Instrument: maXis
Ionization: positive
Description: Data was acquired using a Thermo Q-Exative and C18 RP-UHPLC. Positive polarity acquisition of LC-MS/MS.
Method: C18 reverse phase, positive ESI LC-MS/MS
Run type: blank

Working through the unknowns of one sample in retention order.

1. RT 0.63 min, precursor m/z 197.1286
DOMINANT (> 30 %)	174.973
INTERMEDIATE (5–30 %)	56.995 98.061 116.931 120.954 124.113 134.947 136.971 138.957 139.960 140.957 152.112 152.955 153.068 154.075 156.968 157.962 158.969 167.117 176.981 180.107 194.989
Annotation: Ion formula probably C10H17N2O2+. Much of the strong signal is not assigned to this ion.

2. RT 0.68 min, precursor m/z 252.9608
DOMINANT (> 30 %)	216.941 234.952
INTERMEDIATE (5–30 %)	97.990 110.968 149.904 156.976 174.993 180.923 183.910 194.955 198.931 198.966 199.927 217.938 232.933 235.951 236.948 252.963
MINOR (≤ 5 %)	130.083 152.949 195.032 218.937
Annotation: Reads as inorganic or metal-containing ion. Confidence 0.80.

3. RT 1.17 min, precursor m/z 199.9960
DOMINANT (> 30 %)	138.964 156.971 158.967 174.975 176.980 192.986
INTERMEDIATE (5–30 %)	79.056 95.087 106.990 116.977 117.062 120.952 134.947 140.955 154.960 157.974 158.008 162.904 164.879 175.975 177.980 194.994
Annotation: Reads as inorganic or metal-containing ion. A better scan would help confirm this. Confidence 0.77.
